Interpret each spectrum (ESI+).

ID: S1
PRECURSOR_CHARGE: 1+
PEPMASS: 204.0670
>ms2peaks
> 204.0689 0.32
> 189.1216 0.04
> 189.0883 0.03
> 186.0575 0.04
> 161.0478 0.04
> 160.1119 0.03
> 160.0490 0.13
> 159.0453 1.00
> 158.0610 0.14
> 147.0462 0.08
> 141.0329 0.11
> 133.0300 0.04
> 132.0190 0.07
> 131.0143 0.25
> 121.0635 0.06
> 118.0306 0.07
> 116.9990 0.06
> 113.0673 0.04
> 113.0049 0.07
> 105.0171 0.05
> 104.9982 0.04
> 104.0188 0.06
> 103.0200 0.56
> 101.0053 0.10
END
Formula candidates: C8H14NO3S+, score 0.91. Assuming C8H14NO3S+: fragment formulas: 159.0453 C7H11O2S+, 158.0610 C7H12NOS+, 147.0462 C6H11O2S+, 131.0143 C5H7O2S+, 121.0635 C8H9O+, 118.0306 C4H8NOS+, 116.9990 C4H5O2S+, 113.0049 C5H5OS+, 103.0200 C4H7OS+, 101.0053 C4H5OS+. Losses from the precursor: CH3NO to 159.0453, CH2O2 to 158.0610. Eluted at 21.6 min. Energy setting: 14.

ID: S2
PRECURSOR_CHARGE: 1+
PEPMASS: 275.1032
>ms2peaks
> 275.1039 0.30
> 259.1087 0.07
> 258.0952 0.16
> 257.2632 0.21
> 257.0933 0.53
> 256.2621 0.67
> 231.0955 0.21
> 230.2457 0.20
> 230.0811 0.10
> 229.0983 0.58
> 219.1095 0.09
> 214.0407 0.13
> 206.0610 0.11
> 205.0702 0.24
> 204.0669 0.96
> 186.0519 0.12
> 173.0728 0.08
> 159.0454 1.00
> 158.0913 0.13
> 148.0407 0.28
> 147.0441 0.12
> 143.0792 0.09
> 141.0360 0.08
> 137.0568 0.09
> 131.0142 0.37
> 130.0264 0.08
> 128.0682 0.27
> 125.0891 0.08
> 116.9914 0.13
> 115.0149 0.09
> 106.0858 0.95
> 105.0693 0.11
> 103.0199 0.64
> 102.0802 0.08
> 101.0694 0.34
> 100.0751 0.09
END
Formula candidates: C11H19N2O4S+, score 0.59. The first would be C11H18N2O4S as [M+H]+. Assuming C11H19N2O4S+: fragments: 257.0933 C11H17N2O3S+, 229.0983 C10H17N2O2S+, 204.0669 C8H14NO3S+, 173.0728 C7H13N2OS+, 159.0454 C7H11O2S+, 148.0407 C5H10NO2S+, 143.0792 C6H11N2O2+, 141.0360 C7H9OS+, 131.0142 C5H7O2S+, 116.9914 C2HN2O4+, 106.0858 C4H12NO2+, 105.0693 C8H9+, 103.0199 C4H7OS+, 101.0694 C4H9N2O+, 100.0751 C5H10NO+. Losses from the precursor: H2O to 257.0933, CH3NO to 230.0811, CH2O2 to 229.0983. Eluted at 21.6 min. Energy setting: 20.

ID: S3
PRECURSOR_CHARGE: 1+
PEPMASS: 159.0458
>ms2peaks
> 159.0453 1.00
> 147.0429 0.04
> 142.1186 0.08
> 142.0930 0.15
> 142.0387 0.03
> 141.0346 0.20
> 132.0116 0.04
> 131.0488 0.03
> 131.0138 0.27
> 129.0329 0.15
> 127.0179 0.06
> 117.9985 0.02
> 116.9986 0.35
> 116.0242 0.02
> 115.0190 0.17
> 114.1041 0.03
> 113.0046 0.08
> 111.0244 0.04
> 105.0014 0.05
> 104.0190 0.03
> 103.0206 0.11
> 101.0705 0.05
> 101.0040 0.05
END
Losses from the precursor: H2O to 141.0346, C2H4 to 131.0138, C3H6 to 116.9986, C2H6O to 113.0046. Eluted at 21.7 min. Energy setting: 10.

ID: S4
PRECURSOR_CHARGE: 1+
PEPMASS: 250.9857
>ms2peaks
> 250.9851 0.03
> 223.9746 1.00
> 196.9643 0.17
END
Reads as inorganic or metal-containing ion. A better scan would help confirm this. Eluted at 21.7 min. Energy setting: 18.

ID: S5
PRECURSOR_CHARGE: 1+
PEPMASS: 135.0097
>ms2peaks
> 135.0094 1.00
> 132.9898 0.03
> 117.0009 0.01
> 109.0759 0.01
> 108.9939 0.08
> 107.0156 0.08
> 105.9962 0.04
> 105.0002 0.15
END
Losses from the precursor: CO to 107.0156, CH2O to 105.0002. Eluted at 21.7 min. Energy setting: 8.

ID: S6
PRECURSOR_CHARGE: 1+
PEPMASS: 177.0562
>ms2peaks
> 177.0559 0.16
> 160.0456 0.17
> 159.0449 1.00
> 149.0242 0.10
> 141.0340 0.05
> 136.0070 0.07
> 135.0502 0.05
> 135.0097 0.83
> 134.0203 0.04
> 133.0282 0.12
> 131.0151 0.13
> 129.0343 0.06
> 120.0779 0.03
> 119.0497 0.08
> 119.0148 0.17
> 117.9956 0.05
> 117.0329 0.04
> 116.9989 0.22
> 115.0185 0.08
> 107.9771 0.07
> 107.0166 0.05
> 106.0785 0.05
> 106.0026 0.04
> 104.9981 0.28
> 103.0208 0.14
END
Likely aluminium adduct ion: AlC5H12NO4+. Eluted at 21.7 min. Energy setting: 11.7.

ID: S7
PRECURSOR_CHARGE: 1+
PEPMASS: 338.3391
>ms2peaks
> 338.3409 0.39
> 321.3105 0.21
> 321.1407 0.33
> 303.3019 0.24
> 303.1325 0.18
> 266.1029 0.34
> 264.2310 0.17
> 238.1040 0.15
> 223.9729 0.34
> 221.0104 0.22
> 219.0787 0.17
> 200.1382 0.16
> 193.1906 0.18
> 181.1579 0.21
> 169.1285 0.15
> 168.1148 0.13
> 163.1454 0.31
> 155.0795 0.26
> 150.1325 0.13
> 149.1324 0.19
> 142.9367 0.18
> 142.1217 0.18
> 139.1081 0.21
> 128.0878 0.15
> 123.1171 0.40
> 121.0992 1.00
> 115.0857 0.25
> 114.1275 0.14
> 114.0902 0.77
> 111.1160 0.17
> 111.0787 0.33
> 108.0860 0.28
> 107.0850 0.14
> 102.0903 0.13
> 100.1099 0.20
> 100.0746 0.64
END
Composition C22H44NO+; not identified further. A better scan would help confirm this. Eluted at 21.7 min. Energy setting: 24.6.

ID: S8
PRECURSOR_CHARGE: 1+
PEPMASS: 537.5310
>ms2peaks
> 299.3064 0.04
> 283.2798 0.10
> 282.2773 1.00 [C18H36NO+]
> 281.2911 0.07
> 281.0446 0.04
END
[M+H]+ of C34H68N2O2; a weak lead is N-[2-(hexadecanoylamino)ethyl]hexadecanamide, CCCCCCCCCCCCCCCC(=O)NCCNC(=O)CCCCCCCCCCCCCCC or something close to it. Likely class: Fatty Acyls. Eluted at 21.7 min. Energy setting: 41.
Candidates for C34H68N2O2 [M+H]+, with the chance of each: 0.66 N-[2-(hexadecanoylamino)ethyl]hexadecanamide, CCCCCCCCCCCCCCCC(=O)NCCNC(=O)CCCCCCCCCCCCCCC; 0.34 not listed

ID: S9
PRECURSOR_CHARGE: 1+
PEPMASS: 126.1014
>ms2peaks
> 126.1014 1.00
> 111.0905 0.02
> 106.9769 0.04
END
Ion formula probably C6H12N3+. Eluted at 21.7 min. Energy setting: 8.

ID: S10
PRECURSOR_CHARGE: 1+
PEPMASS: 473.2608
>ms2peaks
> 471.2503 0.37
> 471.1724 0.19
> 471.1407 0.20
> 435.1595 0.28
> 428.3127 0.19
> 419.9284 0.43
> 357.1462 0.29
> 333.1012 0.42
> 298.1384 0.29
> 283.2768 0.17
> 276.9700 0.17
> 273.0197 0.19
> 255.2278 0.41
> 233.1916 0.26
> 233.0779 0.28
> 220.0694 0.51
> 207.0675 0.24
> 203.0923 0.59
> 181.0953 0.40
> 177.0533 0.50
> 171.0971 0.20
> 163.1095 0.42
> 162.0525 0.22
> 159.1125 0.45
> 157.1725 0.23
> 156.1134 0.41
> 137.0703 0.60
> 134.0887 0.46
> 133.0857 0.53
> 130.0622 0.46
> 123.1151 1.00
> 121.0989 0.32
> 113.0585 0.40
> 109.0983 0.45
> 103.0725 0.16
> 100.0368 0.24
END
Small ions: 123.1151 C9H15+, 113.0585 C6H9O2+. Eluted at 21.7 min. Energy setting: 35.4.

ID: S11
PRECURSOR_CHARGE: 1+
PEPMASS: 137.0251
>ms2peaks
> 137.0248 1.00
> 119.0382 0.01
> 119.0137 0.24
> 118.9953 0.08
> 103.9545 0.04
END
Ion formula probably C4H9O3S+. A better scan would help confirm this. Eluted at 21.8 min. Energy setting: 8.5.

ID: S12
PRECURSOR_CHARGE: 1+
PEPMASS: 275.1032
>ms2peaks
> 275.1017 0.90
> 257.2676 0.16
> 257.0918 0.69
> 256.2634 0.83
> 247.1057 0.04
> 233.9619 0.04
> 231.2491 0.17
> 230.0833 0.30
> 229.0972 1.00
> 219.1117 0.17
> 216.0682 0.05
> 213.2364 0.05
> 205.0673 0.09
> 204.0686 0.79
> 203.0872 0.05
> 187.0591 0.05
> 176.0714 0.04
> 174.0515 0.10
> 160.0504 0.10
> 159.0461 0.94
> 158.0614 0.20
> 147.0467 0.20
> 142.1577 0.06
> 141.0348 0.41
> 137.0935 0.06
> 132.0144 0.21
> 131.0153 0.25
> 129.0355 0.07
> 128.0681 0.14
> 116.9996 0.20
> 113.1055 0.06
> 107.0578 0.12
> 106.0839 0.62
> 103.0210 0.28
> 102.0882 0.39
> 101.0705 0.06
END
Losses from the precursor: H2O to 257.0918, CH2O2 to 229.0972. Small ions: 101.0705 C4H9N2O+. Eluted at 21.8 min. Energy setting: 20.

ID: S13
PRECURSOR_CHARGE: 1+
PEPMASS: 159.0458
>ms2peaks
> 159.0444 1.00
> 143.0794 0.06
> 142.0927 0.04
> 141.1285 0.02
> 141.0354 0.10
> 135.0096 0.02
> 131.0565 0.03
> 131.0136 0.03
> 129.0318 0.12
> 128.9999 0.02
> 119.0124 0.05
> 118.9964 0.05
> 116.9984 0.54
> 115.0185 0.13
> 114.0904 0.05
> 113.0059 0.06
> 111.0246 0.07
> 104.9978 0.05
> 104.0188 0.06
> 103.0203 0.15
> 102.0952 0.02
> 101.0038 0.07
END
Losses from the precursor: H2O to 141.0354, C3H6 to 116.9984. Eluted at 21.8 min. Energy setting: 10.

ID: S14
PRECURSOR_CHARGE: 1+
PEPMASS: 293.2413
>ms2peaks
> 223.9749 0.05
> 161.1350 0.04
> 160.1317 1.00 [C8H18NO2+]
> 142.1206 0.11 [C8H16NO+]
> 102.0892 0.06
END
Tentatively Edetol, CC(O)CN(CCN(CC(C)O)CC(C)O)CC(C)O (C14H32N2O4, [M+H]+). The call may need more than this one scan. Eluted at 21.8 min. Energy setting: 21.
Candidates for C14H32N2O4 [M+H]+, with the chance of each: 0.56 Edetol, CC(O)CN(CCN(CC(C)O)CC(C)O)CC(C)O; 0.44 not listed

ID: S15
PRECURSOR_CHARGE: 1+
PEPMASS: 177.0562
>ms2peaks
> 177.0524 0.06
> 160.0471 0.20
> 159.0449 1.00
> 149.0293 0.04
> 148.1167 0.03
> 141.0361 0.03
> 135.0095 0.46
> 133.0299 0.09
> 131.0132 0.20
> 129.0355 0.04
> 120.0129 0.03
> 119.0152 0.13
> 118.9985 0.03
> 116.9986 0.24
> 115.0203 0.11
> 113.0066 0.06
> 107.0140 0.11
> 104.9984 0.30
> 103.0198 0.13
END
Likely aluminium adduct ion: AlC5H12NO4+. Eluted at 21.8 min. Energy setting: 11.7.

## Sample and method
Species: Homo sapiens
Mass spectrometer: Agilent 6550 QTOF
Clinical group: unexplained infertility
Method: HILIC positive mode
Material: follicular fluid
This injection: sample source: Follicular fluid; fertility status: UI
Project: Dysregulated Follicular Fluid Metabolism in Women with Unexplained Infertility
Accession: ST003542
